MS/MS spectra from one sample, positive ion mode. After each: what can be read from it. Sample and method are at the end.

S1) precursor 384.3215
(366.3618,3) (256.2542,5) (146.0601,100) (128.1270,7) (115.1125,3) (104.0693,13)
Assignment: Likely formula C21H41N3O3 ([M+H]+, ion C21H42N3O3+). This scan alone may not settle the call. Eluted at 10.0 min.
Ranked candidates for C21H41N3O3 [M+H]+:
- CCCCCCCCCCCCCCCC(=O)NC(=N)N(C)CC(=O)OC (in silico) 0.13
- other 0.87
Peaks:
- 146.0601 C9H8NO+

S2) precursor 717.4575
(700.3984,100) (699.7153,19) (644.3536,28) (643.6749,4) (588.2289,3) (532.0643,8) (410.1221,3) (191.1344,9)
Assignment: Best ion formula, uncertain: C42H61N4O6+. This scan alone may not settle the call. Much of the strong signal is not assigned to this ion. Eluted at 10.7 min.

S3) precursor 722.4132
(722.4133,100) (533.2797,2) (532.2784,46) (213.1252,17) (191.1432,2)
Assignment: Tentatively Antioxidant TH-1790, Cc1cc(C(C)(C)C)c(O)c(C)c1Cn1c(=O)n(Cc2c(C)cc(C(C)(C)C)c(O)c2C)c(=O)n(Cc2c(C)cc(C(C)(C)C)c(O)c2C)c1=O (C42H57N3O6, [M+Na]+). Class: Benzene and substituted derivatives. Eluted at 10.7 min.
Ranked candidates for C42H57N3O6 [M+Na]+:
- Antioxidant TH-1790, Cc1cc(C(C)(C)C)c(O)c(C)c1Cn1c(=O)n(Cc2c(C)cc(C(C)(C)C)c(O)c2C)c(=O)n(Cc2c(C)cc(C(C)(C)C)c(O)c2C)c1=O 0.57
- CCc1cc(Cn2c(=O)n(Cc3cc(CC)c(O)c(C(C)(C)C)c3)c(=O)n(Cc3cc(CC)c(O)c(C(C)(C)C)c3)c2=O)cc(C(C)(C)C)c1O 0.04
- CC(C)c1cc(Cn2c(=O)n(Cc3cc(C(C)C)c(O)c(C(C)C)c3)c(=O)n(Cc3cc(C(C)C)c(O)c(C(C)C)c3)c2=O)cc(C(C)C)c1O 0.04
- other 0.35
Peaks:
- 191.1432 C13H19O+
- 213.1252 C13H18NaO+
- 532.2784 C29H39N3NaO5+
- 722.4133 C42H57N3NaO6+ precursor

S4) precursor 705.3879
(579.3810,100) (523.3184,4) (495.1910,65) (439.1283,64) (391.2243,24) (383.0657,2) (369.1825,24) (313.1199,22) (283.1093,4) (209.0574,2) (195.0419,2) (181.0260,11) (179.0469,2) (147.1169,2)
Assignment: Best ion formula, uncertain: C42H54N2NaO6+. This ion alone may not settle the call. Eluted at 10.9 min.
Peaks:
- 181.0260 C10H6NaO2+
- 313.1199 C20H18NaO2+
- 369.1825 C24H26NaO2+
- 391.2243 C24H32NaO3+
- 439.1283 C26H19N2O5+
- 495.1910 C30H27N2O5+
- 523.3184 C34H44NaO3+
- 579.3810 C38H52NaO3+

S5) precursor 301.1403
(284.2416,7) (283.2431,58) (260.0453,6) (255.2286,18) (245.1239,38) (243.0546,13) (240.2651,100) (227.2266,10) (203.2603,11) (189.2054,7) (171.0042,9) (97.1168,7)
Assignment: Composition C16H22NaO4+; not identified further. This ion alone may not settle the call. Eluted at 11.1 min.

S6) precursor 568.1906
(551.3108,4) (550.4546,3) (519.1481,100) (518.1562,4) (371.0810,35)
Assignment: Reads as siloxane background ion. This scan alone may not settle the call. Eluted at 11.2 min.

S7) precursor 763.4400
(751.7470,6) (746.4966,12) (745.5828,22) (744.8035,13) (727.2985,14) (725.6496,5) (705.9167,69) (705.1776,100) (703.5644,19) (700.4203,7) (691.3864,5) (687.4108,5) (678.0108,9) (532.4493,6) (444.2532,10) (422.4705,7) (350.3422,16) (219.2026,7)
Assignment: Best ion formula, uncertain: C44H60N4NaO6+. This ion alone may not settle the call. Eluted at 10.9 min.

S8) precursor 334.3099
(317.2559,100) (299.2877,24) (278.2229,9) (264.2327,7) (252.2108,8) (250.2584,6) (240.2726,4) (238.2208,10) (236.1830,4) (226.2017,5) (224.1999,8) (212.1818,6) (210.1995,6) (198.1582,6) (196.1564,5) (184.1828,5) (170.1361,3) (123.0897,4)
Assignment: Best ion formula, uncertain: C22H40NO+. This scan alone may not settle the call. Much of the strong signal is not assigned to this ion. Eluted at 10.6 min.

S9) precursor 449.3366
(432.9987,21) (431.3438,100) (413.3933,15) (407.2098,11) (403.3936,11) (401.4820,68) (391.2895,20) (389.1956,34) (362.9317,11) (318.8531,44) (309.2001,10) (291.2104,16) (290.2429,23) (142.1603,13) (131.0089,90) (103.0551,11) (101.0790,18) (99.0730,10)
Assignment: Best ion formula, uncertain: C26H45N2O4+. This scan alone may not settle the call. Much of the strong signal is not assigned to this ion. Eluted at 11.2 min.

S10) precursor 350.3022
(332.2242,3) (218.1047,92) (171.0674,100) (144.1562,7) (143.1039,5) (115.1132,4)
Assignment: Composition C20H41NNaO2+; not identified further. This ion alone may not settle the call. Eluted at 11.0 min.

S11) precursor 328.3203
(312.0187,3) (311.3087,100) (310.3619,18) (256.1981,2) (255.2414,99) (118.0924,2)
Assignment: Best ion formula, uncertain: C20H42NO2+. Much of the strong signal is not assigned to this ion. Eluted at 11.1 min.

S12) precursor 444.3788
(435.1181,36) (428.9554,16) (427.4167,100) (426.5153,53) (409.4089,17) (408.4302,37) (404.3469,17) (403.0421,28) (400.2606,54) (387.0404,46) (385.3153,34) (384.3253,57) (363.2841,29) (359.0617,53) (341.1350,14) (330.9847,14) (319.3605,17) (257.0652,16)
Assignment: Reads as siloxane background ion. This scan alone may not settle the call. Eluted at 10.4 min.

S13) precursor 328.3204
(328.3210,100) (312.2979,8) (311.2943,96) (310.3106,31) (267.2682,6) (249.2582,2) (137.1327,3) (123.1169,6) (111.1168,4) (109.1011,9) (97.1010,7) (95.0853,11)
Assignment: Likely NAE 18:0, CCCCCCCCCCCCCCCCCC(=O)NCCO or a close isomer (C20H41NO2, [M+H]+). Eluted at 10.8 min.
Ranked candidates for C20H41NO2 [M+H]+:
- NAE 18:0, CCCCCCCCCCCCCCCCCC(=O)NCCO 0.70
- other 0.30
Peaks:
- 95.0853 C7H11+
- 97.1010 C7H13+
- 109.1011 C8H13+
- 111.1168 C8H15+
- 123.1169 C9H15+
- 267.2682 C18H35O+ loss of C2H7NO
- 310.3106 C20H40NO+ loss of H2O
- 311.2943 C20H39O2+ loss of NH3
- 328.3210 C20H42NO2+ precursor

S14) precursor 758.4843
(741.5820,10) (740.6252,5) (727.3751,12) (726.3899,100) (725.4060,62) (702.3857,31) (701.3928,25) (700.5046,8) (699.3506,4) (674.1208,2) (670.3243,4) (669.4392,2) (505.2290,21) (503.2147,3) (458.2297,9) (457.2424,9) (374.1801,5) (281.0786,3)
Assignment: Best ion formula, uncertain: C44H64N5O6+. This ion alone may not settle the call. Much of the strong signal is not assigned to this ion. Eluted at 10.7 min.

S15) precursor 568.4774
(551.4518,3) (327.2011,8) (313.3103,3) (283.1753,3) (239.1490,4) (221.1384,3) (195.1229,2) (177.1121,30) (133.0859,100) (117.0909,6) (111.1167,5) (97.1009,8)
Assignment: [M+NH4]+ of C30H62O8; a weak lead is CCCCCCCCCCCCCCCCOCCOCCOCCOCCOCCOCCOCCO or something close to it. Eluted at 10.5 min.
Ranked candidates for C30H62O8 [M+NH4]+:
- CCCCCCCCCCCCCCCCOCCOCCOCCOCCOCCOCCOCCO 0.64
- other 0.36
Peaks:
- 97.1009 C7H13+
- 111.1167 C8H15+
- 117.0909 C6H13O2+
- 327.2011 C14H31O8+

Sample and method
Instrument: LTQ Velos ETD
This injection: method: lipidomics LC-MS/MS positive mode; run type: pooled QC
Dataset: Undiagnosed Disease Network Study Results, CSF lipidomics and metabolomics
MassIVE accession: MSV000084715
